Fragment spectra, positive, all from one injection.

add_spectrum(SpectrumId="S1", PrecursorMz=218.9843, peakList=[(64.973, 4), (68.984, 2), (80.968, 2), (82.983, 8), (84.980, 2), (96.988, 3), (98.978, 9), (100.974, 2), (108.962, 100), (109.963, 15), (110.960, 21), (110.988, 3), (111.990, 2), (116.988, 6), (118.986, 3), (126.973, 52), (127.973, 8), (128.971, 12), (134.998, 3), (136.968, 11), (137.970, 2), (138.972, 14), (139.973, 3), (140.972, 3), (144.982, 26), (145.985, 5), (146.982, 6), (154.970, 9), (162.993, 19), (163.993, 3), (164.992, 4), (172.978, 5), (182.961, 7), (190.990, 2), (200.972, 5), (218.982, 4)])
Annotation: Likely inorganic or metal-containing ion. Observed at 12 s.

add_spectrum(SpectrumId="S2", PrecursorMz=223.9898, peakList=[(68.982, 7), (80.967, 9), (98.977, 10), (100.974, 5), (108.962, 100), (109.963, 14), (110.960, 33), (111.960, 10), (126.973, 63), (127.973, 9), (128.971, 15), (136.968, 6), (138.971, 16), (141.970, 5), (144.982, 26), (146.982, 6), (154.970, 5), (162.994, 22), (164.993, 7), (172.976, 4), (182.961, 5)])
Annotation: Likely inorganic or metal-containing ion. Observed at 13 s.

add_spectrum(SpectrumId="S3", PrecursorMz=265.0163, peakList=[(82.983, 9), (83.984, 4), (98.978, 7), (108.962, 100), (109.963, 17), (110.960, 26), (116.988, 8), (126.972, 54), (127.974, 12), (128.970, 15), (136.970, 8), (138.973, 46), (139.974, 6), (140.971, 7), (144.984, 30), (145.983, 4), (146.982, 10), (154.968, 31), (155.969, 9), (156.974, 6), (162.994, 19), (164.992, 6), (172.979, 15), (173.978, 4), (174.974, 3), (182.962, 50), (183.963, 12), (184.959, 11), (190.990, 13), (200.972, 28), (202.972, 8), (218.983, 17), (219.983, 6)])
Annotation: Likely inorganic or metal-containing ion. Observed at 14 s.

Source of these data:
Source: Homo sapiens
Mass spectrometer: maXis
Sample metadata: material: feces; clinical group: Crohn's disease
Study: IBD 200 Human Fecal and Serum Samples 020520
Keywords: human, fecal, IBD
Accession: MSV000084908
